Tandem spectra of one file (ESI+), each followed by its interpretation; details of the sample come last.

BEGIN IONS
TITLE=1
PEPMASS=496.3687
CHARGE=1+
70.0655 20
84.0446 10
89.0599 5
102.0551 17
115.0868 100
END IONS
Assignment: Unknown. Elutes at 634 s.

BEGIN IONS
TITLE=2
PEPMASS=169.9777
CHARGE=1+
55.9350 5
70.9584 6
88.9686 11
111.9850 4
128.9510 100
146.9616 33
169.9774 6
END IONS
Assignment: Reads as inorganic or metal-containing ion. Elutes at 634 s.

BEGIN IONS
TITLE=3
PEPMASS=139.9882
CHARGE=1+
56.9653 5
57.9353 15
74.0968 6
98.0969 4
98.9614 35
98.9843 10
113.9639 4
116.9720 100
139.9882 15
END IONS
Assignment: Reads as inorganic or metal-containing ion. Elutes at 640 s.

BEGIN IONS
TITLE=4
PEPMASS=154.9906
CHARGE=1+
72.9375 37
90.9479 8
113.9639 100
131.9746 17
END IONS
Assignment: Reads as inorganic or metal-containing ion. Elutes at 643 s.

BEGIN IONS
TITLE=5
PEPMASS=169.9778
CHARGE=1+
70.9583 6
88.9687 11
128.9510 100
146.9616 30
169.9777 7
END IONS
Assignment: Reads as inorganic or metal-containing ion. Elutes at 644 s.

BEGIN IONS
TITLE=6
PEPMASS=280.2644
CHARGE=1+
55.0549 21 C4H7+
57.0705 16 C4H9+
67.0547 37 C5H7+
69.0703 58 C5H9+
81.0701 77 C6H9+ (C12H25NO lost)
83.0858 52 C6H11+ (C12H23NO lost)
93.0700 18 C7H9+ (C11H25NO lost)
95.0857 95 C7H11+ (C11H23NO lost)
97.0652 11 C6H9O+ (C12H25N lost)
97.1014 39 C7H13+ (C11H21NO lost)
100.0759 19 C5H10NO+ (C13H24 lost)
105.0701 11 C8H9+ (C10H25NO lost)
107.0857 23 C8H11+ (C10H23NO lost)
109.1014 65 C8H13+ (C10H21NO lost)
111.0808 11 C7H11O+ (C11H23N lost)
111.1166 10 C8H15+ (C10H19NO lost)
114.0917 17 C6H12NO+ (C12H22 lost)
119.0860 17 C9H11+ (C9H23NO lost)
121.1014 29 C9H13+ (C9H21NO lost)
123.1171 38 C9H15+ (C9H19NO lost)
128.1074 19 C7H14NO+ (C11H20 lost)
133.1016 25 C10H13+ (C8H21NO lost)
135.1173 24 C10H15+ (C8H19NO lost)
137.1328 13 C10H17+ (C8H17NO lost)
147.1167 20 C11H15+ (C7H19NO lost)
149.1327 28 C11H17+ (C7H17NO lost)
151.1485 13 C11H19+ (C7H15NO lost)
161.1330 14
163.1485 18 C12H19+ (C6H15NO lost)
165.1642 13 C12H21+ (C6H13NO lost)
175.1488 16
179.1795 10 C13H23+ (C5H11NO lost)
189.1647 14
245.2268 70 C18H29+ (H2O + NH3 lost)
263.2376 100 C18H31O+ (NH3 lost)
280.2639 83 C18H34NO+ (precursor)
END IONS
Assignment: Tentatively the lipid FA 18:2 amide (C18H33NO, [M+H]+). Elutes at 648 s.

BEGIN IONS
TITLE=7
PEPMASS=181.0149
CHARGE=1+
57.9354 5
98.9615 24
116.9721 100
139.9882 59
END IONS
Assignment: Reads as inorganic or metal-containing ion. Elutes at 648 s.

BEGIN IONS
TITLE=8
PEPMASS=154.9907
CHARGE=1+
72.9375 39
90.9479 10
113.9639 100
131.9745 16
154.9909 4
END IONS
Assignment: Reads as inorganic or metal-containing ion. Elutes at 648 s.

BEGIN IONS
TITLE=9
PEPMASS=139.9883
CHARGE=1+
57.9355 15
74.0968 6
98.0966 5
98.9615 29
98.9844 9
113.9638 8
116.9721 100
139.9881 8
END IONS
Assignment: Likely nickel adduct ion: NiC4H6N2+. Elutes at 651 s.

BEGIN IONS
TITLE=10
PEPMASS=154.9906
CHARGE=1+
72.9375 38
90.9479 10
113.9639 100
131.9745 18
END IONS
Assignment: Reads as inorganic or metal-containing ion. Elutes at 653 s.

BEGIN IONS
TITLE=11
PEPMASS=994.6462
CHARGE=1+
72.0812 15 C4H10N+
84.0447 15 C4H6NO+
86.0967 100 C5H12N+
102.0551 7 C4H8NO2+
130.0499 8 C5H8NO3+
132.1018 4 C6H14NO2+
170.1176 4 C9H16NO2+
185.1653 5 C10H21N2O+
199.1806 23 C11H23N2O+
201.1234 18 C9H17N2O3+
204.0014 4
227.1758 15 C12H23N2O2+
229.1185 8 C10H17N2O4+
245.1869 4 C12H25N2O3+
270.9842 4
310.2021 8
328.1847 4
361.3280 5 C17H41N6O2+
722.6219 4 C46H80N3O3+
794.1501 4
END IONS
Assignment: C50H88N7O13+; most likely C50H87N7O13 as [M+H]+. No structure assigned. Likely class: Peptidomimetics. Elutes at 654 s.
Structure candidates for C50H87N7O13 [M+H]+, most likely first: CCCCCCCCCC1CC(=O)NC(CCC(=O)O)C(=O)NC(CC(C)C)C(=O)NC(CC(C)C)C(=O)NC(C(C)C)C(=O)NC(CC(=O)O)C(=O)NC(CC(C)C)C(=O)NC(CC(C)C)C(=O)O1: 23% | Lipopeptide NO, CC(C)CCCCCCC1CC(=O)NC(CCC(=O)O)C(=O)NC(CC(C)C)C(=O)NC(CC(C)C)C(=O)NC(C(C)C)C(=O)NC(CC(=O)O)C(=O)NC(CC(C)C)C(=O)NC(CC(C)C)C(=O)O1: 20% | other: 57%

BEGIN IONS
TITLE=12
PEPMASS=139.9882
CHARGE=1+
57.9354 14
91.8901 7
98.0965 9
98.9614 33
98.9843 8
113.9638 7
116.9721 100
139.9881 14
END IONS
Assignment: Likely nickel adduct ion: NiC4H6N2+. Elutes at 656 s.

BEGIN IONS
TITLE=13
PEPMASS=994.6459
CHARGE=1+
72.0812 19 C4H10N+
84.0447 19 C4H6NO+
86.0967 100 C5H12N+
102.0552 10 C4H8NO2+
130.0500 7 C5H8NO3+
154.1594 4 C10H20N+
183.1128 5 C9H15N2O2+
185.1651 12 C10H21N2O+
199.1808 23 C11H23N2O+
201.1237 20 C9H17N2O3+
213.1601 7 C11H21N2O2+
227.1763 15 C12H23N2O2+
229.1190 6 C10H17N2O4+
245.1860 5 C12H25N2O3+
310.2029 8
328.2196 5 C11H30N5O6+
END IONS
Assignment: C50H88N7O13+; most likely C50H87N7O13 as [M+H]+. No structure assigned. Likely class: Peptidomimetics. Elutes at 659 s.
Structure candidates for C50H87N7O13 [M+H]+, most likely first: CCCCCCCCCC1CC(=O)NC(CCC(=O)O)C(=O)NC(CC(C)C)C(=O)NC(CC(C)C)C(=O)NC(C(C)C)C(=O)NC(CC(=O)O)C(=O)NC(CC(C)C)C(=O)NC(CC(C)C)C(=O)O1: 23% | Lipopeptide NO, CC(C)CCCCCCC1CC(=O)NC(CCC(=O)O)C(=O)NC(CC(C)C)C(=O)NC(CC(C)C)C(=O)NC(C(C)C)C(=O)NC(CC(=O)O)C(=O)NC(CC(C)C)C(=O)NC(CC(C)C)C(=O)O1: 20% | other: 57%

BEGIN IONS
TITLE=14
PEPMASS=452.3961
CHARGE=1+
71.0858 5 C5H11+
89.0599 100
133.0862 62
149.0235 7
151.0968 7 C6H15O4+
177.1129 10
195.1231 4 C8H19O5+
239.1495 76 C10H23O6+
END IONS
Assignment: [M+NH4]+ of C24H50O6; probably CCCCCCCCCCCCCCOCCOCCOCCOCCOCCO or a near isomer. Likely class: Organooxygen compounds. Elutes at 660 s.
Structure candidates for C24H50O6 [M+NH4]+, most likely first: CCCCCCCCCCCCCCOCCOCCOCCOCCOCCO: 75% | other: 25%

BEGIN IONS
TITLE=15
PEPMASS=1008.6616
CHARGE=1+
72.0812 14 C4H10N+
84.0448 20 C4H6NO+
86.0967 100 C5H12N+
102.0553 7 C4H8NO2+
185.1656 7 C10H21N2O+
199.1807 26 C11H23N2O+
201.1237 18 C9H17N2O3+
213.1596 4 C11H21N2O2+
227.1756 16 C12H23N2O2+
229.1191 7
324.2187 11
328.1866 6 C15H26N3O5+
342.2288 8
END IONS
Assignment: C51H90N7O13+; most likely C51H89N7O13 as [M+H]+. No structure assigned. Likely class: Peptidomimetics. Elutes at 660 s.
Structure candidates for C51H89N7O13 [M+H]+, most likely first: Surfactin A, CC(C)CCCCCCCC1CC(=O)NC(CCC(=O)O)C(=O)NC(CC(C)C)C(=O)NC(CC(C)C)C(=O)NC(C(C)C)C(=O)NC(CC(=O)O)C(=O)NC(CC(C)C)C(=O)NC(CC(C)C)C(=O)O1: 30% | CCC(C)CCCCCCC1CC(=O)NC(CCC(=O)O)C(=O)NC(CC(C)C)C(=O)NC(CC(C)C)C(=O)NC(C(C)C)C(=O)NC(CC(=O)O)C(=O)NC(CC(C)C)C(=O)NC(C(C)CC)C(=O)O1: 16% | CCC(C)CCCCCCC1CC(=O)NC(CCC(=O)O)C(=O)NC(CC(C)C)C(=O)NC(CC(C)C)C(=O)NC(C(C)C)C(=O)NC(CC(=O)O)C(=O)NC(CC(C)C)C(=O)NC(CC(C)C)C(=O)O1: 16% | CCC(C)C1NC(=O)C(CC(C)C)NC(=O)C(CC(=O)O)NC(=O)C(C(C)C)NC(=O)C(CC(C)C)NC(=O)C(CC(C)C)NC(=O)C(CCC(=O)O)NC(=O)CC(CCCCCCCC(C)C)OC1=O: 13% | other: 25%

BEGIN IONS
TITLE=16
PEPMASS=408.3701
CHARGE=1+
89.0599 76
107.0705 6 C4H11O3+
133.0862 38
151.0969 7 C6H15O4+
177.1126 8
195.1230 100 C8H19O5+
END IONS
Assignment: Tentatively 2-[2-[2-(2-tetradecoxyethoxy)ethoxy]ethoxy]ethanol, CCCCCCCCCCCCCCOCCOCCOCCOCCO or a related isomer (C22H46O5, [M+NH4]+). Likely class: Organooxygen compounds. Elutes at 661 s.
Structure candidates for C22H46O5 [M+NH4]+, most likely first: 2-[2-[2-(2-tetradecoxyethoxy)ethoxy]ethoxy]ethanol, CCCCCCCCCCCCCCOCCOCCOCCOCCO: 64% | other: 36%

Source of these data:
Source given for the study: AH 48
Instrument: Q Exactive
Study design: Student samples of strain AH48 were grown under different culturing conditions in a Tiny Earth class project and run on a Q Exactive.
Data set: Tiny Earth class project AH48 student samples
